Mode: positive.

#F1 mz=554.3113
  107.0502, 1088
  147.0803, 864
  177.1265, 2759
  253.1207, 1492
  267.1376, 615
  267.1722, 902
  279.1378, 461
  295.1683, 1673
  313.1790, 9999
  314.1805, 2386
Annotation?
Best ion formula, uncertain: C32H44NO7+. Estimated probability 0.65. Retention time: 10.0 min.
Peak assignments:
  313.1790: C20H25O3+
  295.1683: C20H23O2+
  279.1378: C19H19O2+
  267.1722: C19H23O+
  267.1376: C18H19O2+
  253.1207: C17H17O2+
  177.1265: C12H17O+
  147.0803: C10H11O+
  107.0502: C7H7O+

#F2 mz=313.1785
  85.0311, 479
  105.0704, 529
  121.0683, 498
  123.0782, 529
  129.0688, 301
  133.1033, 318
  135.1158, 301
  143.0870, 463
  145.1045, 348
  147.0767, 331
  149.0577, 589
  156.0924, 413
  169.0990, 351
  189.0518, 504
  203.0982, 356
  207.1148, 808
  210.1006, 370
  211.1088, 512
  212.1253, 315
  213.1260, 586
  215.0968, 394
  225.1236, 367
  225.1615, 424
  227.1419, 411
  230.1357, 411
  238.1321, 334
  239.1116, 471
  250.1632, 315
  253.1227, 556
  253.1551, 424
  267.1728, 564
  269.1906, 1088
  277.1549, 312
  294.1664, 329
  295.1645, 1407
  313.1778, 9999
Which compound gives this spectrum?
Best ion formula, uncertain: C20H25O3+. Retention time: 10.1 min.

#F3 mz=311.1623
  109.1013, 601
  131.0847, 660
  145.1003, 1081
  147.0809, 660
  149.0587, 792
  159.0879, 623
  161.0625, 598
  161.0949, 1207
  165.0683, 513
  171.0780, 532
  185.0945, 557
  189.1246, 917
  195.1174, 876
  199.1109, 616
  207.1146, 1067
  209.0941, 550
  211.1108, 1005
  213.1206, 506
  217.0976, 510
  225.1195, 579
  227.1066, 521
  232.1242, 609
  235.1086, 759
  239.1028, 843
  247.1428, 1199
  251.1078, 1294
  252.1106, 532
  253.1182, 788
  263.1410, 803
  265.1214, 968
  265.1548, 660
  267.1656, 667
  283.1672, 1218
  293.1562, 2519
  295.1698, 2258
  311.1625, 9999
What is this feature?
Best ion formula, uncertain: C20H23O3+. Estimated probability 0.85. Retention time: 10.2 min.
Peak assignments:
  311.1625: precursor
  293.1562: C20H21O2+ loss of H2O
  283.1672: C19H23O2+ loss of CO
  265.1214: C18H17O2+ loss of C2H6O
  263.1410: C19H19O+ loss of CH4O2
  251.1078: C17H15O2+ loss of C3H8O
  235.1086: C17H15O+ loss of C3H8O2
  227.1066: C15H15O2+ loss of C5H8O
  211.1108: C15H15O+
  209.0941: C15H13O+
  207.1146: C16H15+
  199.1109: C14H15O+
  195.1174: C15H15+
  185.0945: C13H13O+
  165.0683: C13H9+
  161.0949: C11H13O+
  149.0587: C9H9O2+
  147.0809: C10H11O+
  145.1003: C11H13+
  131.0847: C10H11+
  109.1013: C8H13+

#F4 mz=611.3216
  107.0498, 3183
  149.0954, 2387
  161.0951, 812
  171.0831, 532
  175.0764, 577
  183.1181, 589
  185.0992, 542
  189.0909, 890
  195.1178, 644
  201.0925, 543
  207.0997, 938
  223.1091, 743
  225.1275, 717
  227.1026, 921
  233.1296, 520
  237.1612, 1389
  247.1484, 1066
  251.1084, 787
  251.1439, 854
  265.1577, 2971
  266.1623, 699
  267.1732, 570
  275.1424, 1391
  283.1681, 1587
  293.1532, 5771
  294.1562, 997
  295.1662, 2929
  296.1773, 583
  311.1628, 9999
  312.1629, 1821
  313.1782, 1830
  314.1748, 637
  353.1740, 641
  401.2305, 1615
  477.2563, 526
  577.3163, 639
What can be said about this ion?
Ion C35H47O9+, likely [M+H]+ of C35H46O9; structure open. Likely class: Prenol lipids. Estimated probability 0.86. Retention time: 10.2 min.
Peak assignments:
  401.2305: C24H33O5+
  353.1740: C22H25O4+
  313.1782: C20H25O3+
  311.1628: C20H23O3+
  295.1662: C20H23O2+
  293.1532: C20H21O2+
  283.1681: C19H23O2+
  275.1424: C20H19O+
  267.1732: C19H23O+
  265.1577: C19H21O+
  251.1439: C18H19O+
  251.1084: C17H15O2+
  247.1484: C19H19+
  237.1612: C18H21+
  233.1296: C18H17+
  225.1275: C16H17O+
  223.1091: C16H15O+
  207.0997: C12H15O3+
  201.0925: C13H13O2+
  195.1178: C15H15+
  189.0909: C12H13O2+
  183.1181: C14H15+
  175.0764: C11H11O2+
  161.0951: C11H13O+
  149.0954: C10H13O+
  107.0498: C7H7O+

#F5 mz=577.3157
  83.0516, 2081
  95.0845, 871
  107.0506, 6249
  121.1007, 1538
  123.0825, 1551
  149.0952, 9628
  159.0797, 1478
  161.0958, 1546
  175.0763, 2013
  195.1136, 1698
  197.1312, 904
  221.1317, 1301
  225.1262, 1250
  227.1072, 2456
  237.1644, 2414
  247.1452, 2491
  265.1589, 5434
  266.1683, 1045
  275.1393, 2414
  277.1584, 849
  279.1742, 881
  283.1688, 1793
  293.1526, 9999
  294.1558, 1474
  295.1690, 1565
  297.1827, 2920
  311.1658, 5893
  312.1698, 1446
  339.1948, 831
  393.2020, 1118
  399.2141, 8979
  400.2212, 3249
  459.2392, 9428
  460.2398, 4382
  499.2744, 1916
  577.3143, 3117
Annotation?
Ion C35H45O7+, likely [M+H-H2O]+ of C35H46O8; structure open. This scan alone may not settle the call. Estimated probability 0.79. Retention time: 10.3 min.
Peak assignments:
  577.3143: precursor
  459.2392: C26H35O7+
  399.2141: C24H31O5+
  393.2020: C25H29O4+
  339.1948: C22H27O3+
  311.1658: C20H23O3+
  297.1827: C20H25O2+
  295.1690: C20H23O2+
  293.1526: C20H21O2+
  283.1688: C19H23O2+
  279.1742: C20H23O+
  277.1584: C20H21O+
  275.1393: C20H19O+
  265.1589: C19H21O+
  247.1452: C19H19+
  237.1644: C18H21+
  227.1072: C15H15O2+
  225.1262: C16H17O+
  221.1317: C17H17+
  197.1312: C15H17+
  175.0763: C11H11O2+
  161.0958: C11H13O+
  159.0797: C11H11O+
  149.0952: C10H13O+
  121.1007: C9H13+
  107.0506: C7H7O+
  95.0845: C7H11+

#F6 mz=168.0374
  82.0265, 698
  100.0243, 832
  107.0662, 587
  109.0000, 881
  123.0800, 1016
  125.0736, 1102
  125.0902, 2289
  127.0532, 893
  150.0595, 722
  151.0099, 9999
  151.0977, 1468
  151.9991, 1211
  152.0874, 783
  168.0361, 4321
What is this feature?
Formula candidates: C4H7N3NaO3+ (35% of fragment height). Neutral losses: NH3 to 151.0099. Retention time: 10.3 min.

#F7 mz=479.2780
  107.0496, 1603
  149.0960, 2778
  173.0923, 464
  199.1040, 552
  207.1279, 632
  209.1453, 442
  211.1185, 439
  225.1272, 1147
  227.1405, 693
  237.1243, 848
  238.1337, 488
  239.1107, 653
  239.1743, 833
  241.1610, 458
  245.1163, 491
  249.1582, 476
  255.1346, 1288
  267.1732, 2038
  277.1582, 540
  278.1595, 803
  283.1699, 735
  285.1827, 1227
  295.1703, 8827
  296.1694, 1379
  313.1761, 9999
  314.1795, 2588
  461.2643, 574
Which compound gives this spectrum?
Ion C30H39O5+, likely [M+H]+ of C30H38O5; structure open. Likely class: Prenol lipids. This scan alone may not settle the call. Estimated probability 0.72. Retention time: 10.4 min.
Peak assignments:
  461.2643: C30H37O4+ loss of H2O
  313.1761: C20H25O3+
  295.1703: C20H23O2+
  285.1827: C19H25O2+
  283.1699: C19H23O2+
  277.1582: C20H21O+
  267.1732: C19H23O+
  255.1346: C17H19O2+
  245.1163: C15H17O3+
  241.1610: C17H21O+
  237.1243: C17H17O+
  227.1405: C16H19O+
  225.1272: C16H17O+
  149.0960: C10H13O+
  107.0496: C7H7O+

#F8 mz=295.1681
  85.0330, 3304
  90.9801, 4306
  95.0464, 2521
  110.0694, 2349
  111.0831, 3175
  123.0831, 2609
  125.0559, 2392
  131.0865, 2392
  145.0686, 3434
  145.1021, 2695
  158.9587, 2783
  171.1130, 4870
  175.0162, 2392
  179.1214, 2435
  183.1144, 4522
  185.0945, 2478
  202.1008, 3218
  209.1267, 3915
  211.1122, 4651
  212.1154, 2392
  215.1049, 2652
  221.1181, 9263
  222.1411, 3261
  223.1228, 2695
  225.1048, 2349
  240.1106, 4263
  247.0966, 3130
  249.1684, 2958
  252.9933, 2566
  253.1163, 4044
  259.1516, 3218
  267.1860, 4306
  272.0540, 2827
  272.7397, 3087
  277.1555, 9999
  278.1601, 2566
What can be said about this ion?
Formula candidates: C12H27N2O4S+ (55% of fragment height). Neutral losses: H2O to 277.1555. Retention time: 10.5 min.

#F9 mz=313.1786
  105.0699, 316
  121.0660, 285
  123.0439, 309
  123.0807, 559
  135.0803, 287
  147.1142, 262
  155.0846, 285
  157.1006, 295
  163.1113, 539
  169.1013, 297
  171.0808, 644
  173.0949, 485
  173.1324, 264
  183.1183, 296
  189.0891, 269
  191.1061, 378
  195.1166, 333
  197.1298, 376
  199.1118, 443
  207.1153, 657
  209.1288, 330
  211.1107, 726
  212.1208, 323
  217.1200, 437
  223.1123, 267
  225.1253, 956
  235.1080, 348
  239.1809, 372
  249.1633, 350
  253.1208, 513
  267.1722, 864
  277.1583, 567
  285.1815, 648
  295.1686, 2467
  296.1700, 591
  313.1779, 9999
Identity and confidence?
The ion is C20H25O3+. This scan alone may not settle the call. Estimated probability 0.96. Retention time: 10.5 min.
Peak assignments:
  313.1779: precursor
  295.1686: C20H23O2+ loss of H2O
  285.1815: C19H25O2+ loss of CO
  277.1583: C20H21O+ loss of 2 H2O
  267.1722: C19H23O+ loss of CH2O2
  253.1208: C17H17O2+ loss of C3H8O
  249.1633: C19H21+ loss of CH2O2 + H2O
  239.1809: C18H23+ loss of C2H2O3
  225.1253: C16H17O+ loss of C4H8O2
  223.1123: C16H15O+ loss of C4H10O2
  217.1200: C14H17O2+ loss of C6H8O
  211.1107: C15H15O+
  207.1153: C16H15+
  199.1118: C14H15O+
  197.1298: C15H17+
  195.1166: C15H15+
  191.1061: C12H15O2+
  189.0891: C12H13O2+
  183.1183: C14H15+
  173.1324: C13H17+
  173.0949: C12H13O+
  171.0808: C12H11O+
  169.1013: C13H13+
  163.1113: C11H15O+
  157.1006: C12H13+
  155.0846: C12H11+
  135.0803: C9H11O+
  123.0807: C8H11O+
  123.0439: C7H7O2+
  121.0660: C8H9O+
  105.0699: C8H9+

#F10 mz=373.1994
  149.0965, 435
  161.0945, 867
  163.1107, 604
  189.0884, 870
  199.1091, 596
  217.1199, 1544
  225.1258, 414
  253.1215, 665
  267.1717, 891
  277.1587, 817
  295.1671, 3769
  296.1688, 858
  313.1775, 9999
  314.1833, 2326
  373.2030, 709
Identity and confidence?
Best ion formula, uncertain: C22H29O5+. Estimated probability 0.55. Retention time: 10.6 min.
Peak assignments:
  373.2030: precursor
  313.1775: C20H25O3+ loss of C2H4O2
  295.1671: C20H23O2+ loss of C2H6O3
  277.1587: C20H21O+ loss of C2H8O4
  267.1717: C19H23O+
  253.1215: C17H17O2+
  225.1258: C16H17O+
  217.1199: C14H17O2+
  199.1091: C14H15O+
  189.0884: C12H13O2+
  163.1107: C11H15O+
  161.0945: C11H13O+
  149.0965: C10H13O+

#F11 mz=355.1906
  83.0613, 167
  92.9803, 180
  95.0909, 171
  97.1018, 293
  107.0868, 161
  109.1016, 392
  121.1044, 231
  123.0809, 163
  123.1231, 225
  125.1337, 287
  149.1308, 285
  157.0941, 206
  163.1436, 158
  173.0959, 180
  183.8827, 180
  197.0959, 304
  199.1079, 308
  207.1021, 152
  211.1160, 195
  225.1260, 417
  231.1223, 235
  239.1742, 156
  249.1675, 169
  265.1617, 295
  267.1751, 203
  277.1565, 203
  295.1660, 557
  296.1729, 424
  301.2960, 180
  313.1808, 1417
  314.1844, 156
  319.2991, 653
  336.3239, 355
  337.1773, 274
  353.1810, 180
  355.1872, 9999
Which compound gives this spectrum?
Best ion formula, uncertain: C22H27O4+. Estimated probability 0.59. Retention time: 10.7 min.
Peak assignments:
  355.1872: precursor
  337.1773: C22H25O3+ loss of H2O
  313.1808: C20H25O3+ loss of C2H2O
  295.1660: C20H23O2+ loss of C2H4O2
  277.1565: C20H21O+ loss of C2H6O3
  267.1751: C19H23O+ loss of C3H4O3
  225.1260: C16H17O+
  207.1021: C12H15O3+
  197.0959: C14H13O+
  173.0959: C12H13O+
  149.1308: C11H17+
  125.1337: C9H17+
  123.0809: C8H11O+
  109.1016: C8H13+
  107.0868: C8H11+
  97.1018: C7H13+

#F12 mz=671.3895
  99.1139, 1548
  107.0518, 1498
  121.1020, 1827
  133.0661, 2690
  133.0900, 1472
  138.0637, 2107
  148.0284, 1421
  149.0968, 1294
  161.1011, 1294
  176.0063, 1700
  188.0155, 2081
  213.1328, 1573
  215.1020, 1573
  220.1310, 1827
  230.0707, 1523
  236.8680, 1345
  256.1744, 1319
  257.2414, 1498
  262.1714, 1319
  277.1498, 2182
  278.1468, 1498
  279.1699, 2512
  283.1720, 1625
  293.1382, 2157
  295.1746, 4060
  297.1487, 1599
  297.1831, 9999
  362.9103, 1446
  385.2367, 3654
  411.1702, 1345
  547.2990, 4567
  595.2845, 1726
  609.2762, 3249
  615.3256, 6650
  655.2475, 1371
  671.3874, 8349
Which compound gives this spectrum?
Neutral losses: C4H8 to 615.3256. Small ions: 121.1020 C9H13+. Retention time: 10.8 min.

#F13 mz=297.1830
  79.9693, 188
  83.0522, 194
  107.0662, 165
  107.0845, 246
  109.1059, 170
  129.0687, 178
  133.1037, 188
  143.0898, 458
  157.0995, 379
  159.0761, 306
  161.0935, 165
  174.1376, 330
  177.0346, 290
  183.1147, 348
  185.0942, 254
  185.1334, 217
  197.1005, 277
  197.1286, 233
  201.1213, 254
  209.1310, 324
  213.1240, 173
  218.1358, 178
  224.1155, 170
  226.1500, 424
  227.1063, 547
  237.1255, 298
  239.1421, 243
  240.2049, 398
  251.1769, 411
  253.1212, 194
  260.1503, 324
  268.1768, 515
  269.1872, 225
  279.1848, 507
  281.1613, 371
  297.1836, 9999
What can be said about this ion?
The ion is C20H25O2+. This scan alone may not settle the call. Retention time: 11.1 min.

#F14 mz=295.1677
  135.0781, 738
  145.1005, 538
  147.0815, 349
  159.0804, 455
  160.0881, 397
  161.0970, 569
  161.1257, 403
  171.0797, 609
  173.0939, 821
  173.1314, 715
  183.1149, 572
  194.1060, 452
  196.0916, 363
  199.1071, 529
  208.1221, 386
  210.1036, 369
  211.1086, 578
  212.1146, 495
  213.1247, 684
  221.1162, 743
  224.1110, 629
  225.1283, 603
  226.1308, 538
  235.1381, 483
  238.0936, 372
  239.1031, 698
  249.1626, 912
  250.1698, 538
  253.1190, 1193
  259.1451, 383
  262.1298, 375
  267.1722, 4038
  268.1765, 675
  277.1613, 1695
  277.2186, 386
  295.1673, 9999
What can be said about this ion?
Best ion formula, uncertain: C20H23O2+. This scan alone may not settle the call. Estimated probability 0.73. Retention time: 11.2 min.
Peak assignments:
  295.1673: precursor
  277.1613: C20H21O+ loss of H2O
  267.1722: C19H23O+ loss of CO
  259.1451: C20H19+ loss of 2 H2O
  253.1190: C17H17O2+ loss of C3H6
  249.1626: C19H21+ loss of CH2O2
  225.1283: C16H17O+ loss of C4H6O
  213.1247: C15H17O+ loss of C5H6O
  183.1149: C14H15+
  173.1314: C13H17+
  173.0939: C12H13O+
  171.0797: C12H11O+
  161.0970: C11H13O+
  159.0804: C11H11O+
  147.0815: C10H11O+
  145.1005: C11H13+

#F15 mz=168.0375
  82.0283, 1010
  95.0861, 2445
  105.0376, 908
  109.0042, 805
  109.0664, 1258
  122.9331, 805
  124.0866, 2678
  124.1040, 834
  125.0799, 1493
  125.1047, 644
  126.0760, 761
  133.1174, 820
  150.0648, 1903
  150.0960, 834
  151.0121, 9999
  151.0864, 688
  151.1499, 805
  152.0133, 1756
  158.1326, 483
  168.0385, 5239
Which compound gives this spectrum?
Neutral losses: NH3 to 151.0121. Retention time: 11.3 min.

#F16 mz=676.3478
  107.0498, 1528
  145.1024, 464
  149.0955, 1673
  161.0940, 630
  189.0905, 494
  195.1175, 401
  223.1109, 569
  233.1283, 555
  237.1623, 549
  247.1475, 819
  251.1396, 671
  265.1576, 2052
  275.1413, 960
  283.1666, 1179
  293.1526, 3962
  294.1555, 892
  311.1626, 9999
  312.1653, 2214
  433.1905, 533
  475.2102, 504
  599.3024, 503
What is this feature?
Ion C39H50NO9+, likely [M+NH4]+ of C39H46O9; structure open. Likely class: Prenol lipids. This scan alone may not settle the call. Estimated probability 0.92. Retention time: 11.3 min.
Peak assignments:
  599.3024: C37H43O7+ loss of C2H7NO2
  475.2102: C29H31O6+
  311.1626: C20H23O3+
  293.1526: C20H21O2+
  283.1666: C19H23O2+
  275.1413: C20H19O+
  265.1576: C19H21O+
  251.1396: C18H19O+
  247.1475: C19H19+
  237.1623: C18H21+
  223.1109: C16H15O+
  195.1175: C15H15+
  189.0905: C12H13O2+
  161.0940: C11H13O+
  149.0955: C10H13O+
  145.1024: C11H13+
  107.0498: C7H7O+

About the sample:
Instrument: Maxis II q-TOF
Preparation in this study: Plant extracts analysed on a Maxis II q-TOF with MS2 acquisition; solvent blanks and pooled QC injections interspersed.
Run details: run type: pooled QC
Data set: Various plant parts
Tags: Euphorbia, LC-MS
MassIVE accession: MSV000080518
